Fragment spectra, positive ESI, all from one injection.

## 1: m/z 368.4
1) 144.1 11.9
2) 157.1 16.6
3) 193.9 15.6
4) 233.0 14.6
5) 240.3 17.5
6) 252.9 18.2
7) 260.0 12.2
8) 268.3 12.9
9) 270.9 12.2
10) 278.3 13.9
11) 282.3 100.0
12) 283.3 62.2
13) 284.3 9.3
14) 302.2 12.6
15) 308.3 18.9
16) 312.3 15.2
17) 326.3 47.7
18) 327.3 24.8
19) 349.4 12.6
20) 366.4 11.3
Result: Best ion formula, uncertain: C24H50NO+. A better scan would help confirm this. It comes off at 671 s.

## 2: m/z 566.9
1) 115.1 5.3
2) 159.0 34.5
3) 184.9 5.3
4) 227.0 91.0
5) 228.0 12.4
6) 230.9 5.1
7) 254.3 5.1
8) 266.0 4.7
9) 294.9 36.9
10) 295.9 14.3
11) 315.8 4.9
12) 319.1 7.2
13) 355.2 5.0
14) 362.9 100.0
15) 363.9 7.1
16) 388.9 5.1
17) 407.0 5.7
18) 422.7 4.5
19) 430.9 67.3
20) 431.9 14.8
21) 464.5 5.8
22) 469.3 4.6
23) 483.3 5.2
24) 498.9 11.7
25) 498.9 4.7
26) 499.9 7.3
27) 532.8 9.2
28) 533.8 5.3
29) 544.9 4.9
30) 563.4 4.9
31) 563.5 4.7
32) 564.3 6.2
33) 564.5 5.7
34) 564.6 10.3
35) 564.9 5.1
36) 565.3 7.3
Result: Likely inorganic or metal-containing ion. It comes off at 677 s.

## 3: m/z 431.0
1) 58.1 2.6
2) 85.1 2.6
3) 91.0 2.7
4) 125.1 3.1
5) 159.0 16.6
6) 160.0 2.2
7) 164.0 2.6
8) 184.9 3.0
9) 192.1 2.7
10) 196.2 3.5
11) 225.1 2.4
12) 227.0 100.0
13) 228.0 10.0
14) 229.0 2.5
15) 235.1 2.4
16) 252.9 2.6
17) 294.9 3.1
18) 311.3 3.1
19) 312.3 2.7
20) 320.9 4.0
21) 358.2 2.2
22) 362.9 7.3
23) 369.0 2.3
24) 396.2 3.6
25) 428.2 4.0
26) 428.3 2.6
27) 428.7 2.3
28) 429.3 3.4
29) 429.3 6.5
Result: Likely inorganic or metal-containing ion. It comes off at 678 s.

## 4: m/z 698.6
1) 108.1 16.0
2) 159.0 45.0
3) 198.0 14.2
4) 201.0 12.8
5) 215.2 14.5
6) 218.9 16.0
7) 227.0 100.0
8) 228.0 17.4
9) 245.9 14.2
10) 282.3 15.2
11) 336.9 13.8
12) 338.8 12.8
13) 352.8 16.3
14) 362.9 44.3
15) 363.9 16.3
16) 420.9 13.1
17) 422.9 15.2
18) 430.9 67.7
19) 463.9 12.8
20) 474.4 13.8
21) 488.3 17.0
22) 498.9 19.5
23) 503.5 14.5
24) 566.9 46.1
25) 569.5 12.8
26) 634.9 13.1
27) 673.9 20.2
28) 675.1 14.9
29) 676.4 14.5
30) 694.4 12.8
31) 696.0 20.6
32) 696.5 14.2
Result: Best ion formula, uncertain: C40H76NO8+. It comes off at 684 s.

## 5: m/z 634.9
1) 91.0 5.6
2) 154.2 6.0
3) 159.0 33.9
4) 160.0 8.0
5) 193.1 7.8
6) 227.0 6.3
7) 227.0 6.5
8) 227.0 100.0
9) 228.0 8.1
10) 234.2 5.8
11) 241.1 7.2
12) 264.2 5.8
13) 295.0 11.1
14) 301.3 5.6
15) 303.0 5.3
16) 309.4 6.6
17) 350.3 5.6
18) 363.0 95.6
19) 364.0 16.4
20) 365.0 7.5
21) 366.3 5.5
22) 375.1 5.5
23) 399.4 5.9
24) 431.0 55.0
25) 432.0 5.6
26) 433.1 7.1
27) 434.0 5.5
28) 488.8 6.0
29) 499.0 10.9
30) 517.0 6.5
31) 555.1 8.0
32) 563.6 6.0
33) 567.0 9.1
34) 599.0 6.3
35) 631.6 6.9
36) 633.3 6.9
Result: Likely inorganic or metal-containing ion. A better scan would help confirm this. It comes off at 694 s.

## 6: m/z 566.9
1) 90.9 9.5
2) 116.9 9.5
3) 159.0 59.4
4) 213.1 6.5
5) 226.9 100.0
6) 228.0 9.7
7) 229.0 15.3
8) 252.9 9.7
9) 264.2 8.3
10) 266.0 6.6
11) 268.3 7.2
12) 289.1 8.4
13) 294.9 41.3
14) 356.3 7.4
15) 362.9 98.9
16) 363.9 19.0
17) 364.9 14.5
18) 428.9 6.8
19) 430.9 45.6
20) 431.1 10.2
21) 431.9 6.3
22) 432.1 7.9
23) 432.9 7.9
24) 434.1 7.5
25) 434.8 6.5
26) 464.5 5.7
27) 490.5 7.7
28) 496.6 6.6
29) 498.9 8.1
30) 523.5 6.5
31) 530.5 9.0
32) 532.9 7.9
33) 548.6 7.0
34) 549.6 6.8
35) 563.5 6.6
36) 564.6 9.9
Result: Likely inorganic or metal-containing ion. It comes off at 710 s.

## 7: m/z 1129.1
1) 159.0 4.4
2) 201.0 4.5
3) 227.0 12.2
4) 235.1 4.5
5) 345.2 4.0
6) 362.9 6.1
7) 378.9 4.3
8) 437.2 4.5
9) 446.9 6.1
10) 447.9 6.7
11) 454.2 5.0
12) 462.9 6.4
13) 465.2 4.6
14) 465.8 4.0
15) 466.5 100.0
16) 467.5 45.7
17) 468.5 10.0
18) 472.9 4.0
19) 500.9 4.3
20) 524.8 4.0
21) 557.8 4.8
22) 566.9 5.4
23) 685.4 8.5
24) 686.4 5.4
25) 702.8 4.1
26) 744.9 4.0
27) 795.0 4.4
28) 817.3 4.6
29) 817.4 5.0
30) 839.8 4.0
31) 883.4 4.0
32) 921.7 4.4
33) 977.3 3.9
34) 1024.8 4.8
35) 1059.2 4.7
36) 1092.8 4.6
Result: Best ion formula, uncertain: C68H142N3O8+. This ion alone may not settle the call. It comes off at 722 s.

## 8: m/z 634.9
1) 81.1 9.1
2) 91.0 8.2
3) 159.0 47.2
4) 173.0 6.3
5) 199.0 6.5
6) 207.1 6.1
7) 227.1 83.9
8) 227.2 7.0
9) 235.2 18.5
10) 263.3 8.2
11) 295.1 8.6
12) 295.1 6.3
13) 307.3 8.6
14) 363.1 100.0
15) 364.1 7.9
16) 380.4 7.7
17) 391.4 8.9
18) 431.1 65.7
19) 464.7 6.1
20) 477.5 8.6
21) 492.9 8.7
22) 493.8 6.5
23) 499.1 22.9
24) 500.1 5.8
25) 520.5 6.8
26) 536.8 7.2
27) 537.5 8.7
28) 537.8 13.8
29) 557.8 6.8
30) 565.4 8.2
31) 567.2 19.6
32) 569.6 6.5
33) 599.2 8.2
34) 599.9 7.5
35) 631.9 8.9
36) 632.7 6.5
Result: Likely inorganic or metal-containing ion. A better scan would help confirm this. It comes off at 726 s.

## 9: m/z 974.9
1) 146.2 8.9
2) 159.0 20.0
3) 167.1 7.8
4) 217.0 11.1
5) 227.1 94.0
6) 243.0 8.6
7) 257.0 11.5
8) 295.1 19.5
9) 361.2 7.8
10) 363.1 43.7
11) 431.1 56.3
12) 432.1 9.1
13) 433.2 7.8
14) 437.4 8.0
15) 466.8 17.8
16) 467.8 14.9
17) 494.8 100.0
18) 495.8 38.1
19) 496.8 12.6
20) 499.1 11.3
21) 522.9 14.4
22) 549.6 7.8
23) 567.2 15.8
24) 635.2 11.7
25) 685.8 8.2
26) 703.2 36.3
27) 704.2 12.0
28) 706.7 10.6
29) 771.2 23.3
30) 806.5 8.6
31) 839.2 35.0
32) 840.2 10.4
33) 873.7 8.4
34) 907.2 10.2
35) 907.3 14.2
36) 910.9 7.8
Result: Best ion formula, uncertain: C62H120NO6+. It comes off at 727 s.

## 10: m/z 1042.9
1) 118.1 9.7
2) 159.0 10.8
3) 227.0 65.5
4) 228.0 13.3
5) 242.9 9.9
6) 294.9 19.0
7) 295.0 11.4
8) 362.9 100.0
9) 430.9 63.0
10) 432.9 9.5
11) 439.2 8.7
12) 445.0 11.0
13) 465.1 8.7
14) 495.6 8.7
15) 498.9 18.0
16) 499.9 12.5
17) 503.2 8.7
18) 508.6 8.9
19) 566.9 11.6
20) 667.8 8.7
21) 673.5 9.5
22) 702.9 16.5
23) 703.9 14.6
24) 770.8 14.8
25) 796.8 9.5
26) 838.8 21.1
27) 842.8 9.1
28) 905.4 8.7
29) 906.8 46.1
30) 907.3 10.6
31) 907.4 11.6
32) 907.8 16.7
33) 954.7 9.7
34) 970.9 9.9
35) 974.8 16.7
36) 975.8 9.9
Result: Best ion formula, uncertain: C63H121NNaO8+. This ion alone may not settle the call. It comes off at 737 s.

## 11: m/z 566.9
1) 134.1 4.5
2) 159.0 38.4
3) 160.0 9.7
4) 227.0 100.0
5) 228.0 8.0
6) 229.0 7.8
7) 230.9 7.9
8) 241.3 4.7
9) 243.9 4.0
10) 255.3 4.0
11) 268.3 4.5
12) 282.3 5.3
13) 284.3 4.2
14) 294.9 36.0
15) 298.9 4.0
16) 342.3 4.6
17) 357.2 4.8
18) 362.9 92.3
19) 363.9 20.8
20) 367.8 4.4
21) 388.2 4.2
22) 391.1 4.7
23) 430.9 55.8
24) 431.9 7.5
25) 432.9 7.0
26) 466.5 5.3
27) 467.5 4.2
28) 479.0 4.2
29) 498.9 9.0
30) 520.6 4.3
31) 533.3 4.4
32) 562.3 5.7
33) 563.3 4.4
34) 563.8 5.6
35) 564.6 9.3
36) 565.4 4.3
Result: Likely inorganic or metal-containing ion. It comes off at 740 s.

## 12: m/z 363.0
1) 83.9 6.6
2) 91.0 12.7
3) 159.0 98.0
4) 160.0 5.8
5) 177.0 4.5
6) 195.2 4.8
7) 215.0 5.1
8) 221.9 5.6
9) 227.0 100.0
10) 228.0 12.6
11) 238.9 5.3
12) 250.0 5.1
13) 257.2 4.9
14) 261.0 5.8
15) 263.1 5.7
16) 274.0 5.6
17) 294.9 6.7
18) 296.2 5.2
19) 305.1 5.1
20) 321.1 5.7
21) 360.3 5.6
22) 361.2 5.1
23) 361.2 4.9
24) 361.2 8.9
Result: Likely inorganic or metal-containing ion. It comes off at 744 s.

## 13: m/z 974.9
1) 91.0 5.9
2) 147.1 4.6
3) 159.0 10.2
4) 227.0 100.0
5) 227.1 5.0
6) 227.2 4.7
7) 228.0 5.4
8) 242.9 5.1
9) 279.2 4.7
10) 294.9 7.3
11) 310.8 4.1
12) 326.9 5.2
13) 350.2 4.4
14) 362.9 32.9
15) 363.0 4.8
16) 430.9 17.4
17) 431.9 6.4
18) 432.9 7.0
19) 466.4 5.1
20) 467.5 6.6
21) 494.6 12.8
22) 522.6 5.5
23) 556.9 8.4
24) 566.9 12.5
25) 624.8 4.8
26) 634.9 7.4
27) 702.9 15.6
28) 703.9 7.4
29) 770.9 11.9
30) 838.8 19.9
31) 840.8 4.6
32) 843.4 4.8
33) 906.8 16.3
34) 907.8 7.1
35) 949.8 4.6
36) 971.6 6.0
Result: Best ion formula, uncertain: C62H120NO6+. It comes off at 749 s.

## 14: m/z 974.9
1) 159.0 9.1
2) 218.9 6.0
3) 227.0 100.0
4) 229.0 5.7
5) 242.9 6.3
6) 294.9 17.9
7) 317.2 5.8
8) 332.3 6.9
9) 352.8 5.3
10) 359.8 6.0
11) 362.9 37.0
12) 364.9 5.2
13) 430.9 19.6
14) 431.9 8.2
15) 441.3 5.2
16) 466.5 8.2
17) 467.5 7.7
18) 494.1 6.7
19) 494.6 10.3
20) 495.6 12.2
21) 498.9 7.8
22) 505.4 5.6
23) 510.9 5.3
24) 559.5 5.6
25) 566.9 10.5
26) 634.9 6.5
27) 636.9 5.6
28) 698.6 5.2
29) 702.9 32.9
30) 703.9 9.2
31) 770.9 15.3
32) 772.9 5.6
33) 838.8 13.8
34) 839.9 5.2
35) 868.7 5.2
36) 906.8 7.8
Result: Best ion formula, uncertain: C62H120NO6+. It comes off at 750 s.

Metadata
Species: Cyanobacteria
MS platform: maXis
Preparation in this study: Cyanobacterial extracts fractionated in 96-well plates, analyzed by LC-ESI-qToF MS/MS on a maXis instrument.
Method: LC-ESI-qToF MS/MS, maXis
Project: Cyanobacteria
